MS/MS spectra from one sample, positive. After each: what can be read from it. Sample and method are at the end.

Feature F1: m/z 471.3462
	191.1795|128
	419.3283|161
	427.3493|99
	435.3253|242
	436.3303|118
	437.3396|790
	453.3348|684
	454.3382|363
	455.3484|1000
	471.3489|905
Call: Losses from the precursor: H2O to 453.3348, 2 H2O to 435.3253. Retention time: 650 s.

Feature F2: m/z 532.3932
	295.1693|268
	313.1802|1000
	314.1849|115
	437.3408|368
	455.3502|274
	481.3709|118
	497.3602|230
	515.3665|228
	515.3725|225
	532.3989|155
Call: Losses from the precursor: NH3 to 515.3665. Retention time: 651 s.

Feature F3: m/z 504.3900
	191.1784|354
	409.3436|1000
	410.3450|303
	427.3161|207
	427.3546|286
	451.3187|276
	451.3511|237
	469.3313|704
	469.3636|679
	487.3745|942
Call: No annotation. Retention time: 651 s.

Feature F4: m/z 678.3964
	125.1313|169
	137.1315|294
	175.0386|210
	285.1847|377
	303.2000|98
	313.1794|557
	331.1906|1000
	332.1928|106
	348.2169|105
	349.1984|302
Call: Low-mass fragments fit 137.1315 C10H17+, 125.1313 C9H17+. Retention time: 652 s.

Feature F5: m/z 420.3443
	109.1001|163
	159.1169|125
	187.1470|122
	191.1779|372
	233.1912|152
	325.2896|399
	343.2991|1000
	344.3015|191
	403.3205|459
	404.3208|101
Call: Low-mass fragments fit 109.1001 C8H13+. Retention time: 654 s.

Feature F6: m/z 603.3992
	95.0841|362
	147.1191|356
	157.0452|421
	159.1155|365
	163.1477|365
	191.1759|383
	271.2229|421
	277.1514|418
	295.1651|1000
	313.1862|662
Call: Low-mass fragments fit 163.1477 C12H19+, 159.1155 C12H15+. Retention time: 655 s.

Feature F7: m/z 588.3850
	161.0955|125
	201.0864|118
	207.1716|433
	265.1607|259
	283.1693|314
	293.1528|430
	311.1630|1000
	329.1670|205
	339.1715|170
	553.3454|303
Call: Losses from the precursor: H2O + NH3 to 553.3454. Retention time: 656 s.

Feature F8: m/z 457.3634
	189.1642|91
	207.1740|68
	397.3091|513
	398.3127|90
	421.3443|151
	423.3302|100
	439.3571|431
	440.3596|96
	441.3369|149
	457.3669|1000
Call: Ion formula C30H49O3+; adduct and structure open. This scan alone may not settle the call. Retention time: 658 s.

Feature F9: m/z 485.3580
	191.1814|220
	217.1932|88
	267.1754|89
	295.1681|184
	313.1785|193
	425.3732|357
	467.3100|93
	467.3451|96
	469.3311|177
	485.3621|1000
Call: No annotation. Retention time: 658 s.

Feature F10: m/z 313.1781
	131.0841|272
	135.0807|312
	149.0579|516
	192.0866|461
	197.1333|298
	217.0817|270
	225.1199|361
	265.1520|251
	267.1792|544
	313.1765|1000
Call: Best ion formula, uncertain: C20H25O3+. Much of the strong signal is not assigned to this ion. Retention time: 659 s.

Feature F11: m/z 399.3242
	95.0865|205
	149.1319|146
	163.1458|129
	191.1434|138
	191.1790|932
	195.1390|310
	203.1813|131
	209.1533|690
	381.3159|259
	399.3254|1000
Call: Unassigned. Retention time: 662 s.

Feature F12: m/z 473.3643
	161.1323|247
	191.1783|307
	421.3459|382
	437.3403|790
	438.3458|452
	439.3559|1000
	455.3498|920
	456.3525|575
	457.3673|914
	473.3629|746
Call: No confident match or formula. Retention time: 663 s.

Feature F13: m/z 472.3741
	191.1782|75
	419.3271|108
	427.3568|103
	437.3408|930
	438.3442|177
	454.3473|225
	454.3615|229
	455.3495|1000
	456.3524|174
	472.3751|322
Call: Losses from the precursor: H2O to 454.3615. Retention time: 664 s.

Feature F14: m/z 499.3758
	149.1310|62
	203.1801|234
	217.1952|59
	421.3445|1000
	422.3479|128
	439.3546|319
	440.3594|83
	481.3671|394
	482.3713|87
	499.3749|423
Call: Best ion formula, uncertain: C32H51O4+. Another ion of the same compound would help confirm this. Confidence 0.80. Retention time: 665 s.
Peak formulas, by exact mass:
- 499.3749 = precursor
- 439.3546 = C30H47O2+ (C2H4O2 lost)
- 421.3445 = C30H45O+ (C2H6O3 lost)

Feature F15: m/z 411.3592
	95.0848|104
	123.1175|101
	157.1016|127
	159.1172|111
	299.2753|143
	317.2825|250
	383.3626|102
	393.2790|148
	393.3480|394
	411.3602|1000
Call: Ion formula C29H47O+; adduct and structure open. This scan alone may not settle the call. Retention time: 666 s.

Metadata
Sample origin: Euphorbia abdelkuri
Mass spectrometer: maXis
Study design: Pooled ethyl acetate extracts of 43 Euphorbia species from a botanical garden greenhouse were profiled by LC-MS/MS to compare specialized metabolite diversity across species and subgeneric clades. The design is a species survey with one pooled extract per species.
Extract: ethyl acetate then acetonitrile
Method: LC-MS/MS reverse phase C18, ESI positive, qTOF maXis II
Setting: botanical garden greenhouse
Material: whole plant, pooled specimens
Project: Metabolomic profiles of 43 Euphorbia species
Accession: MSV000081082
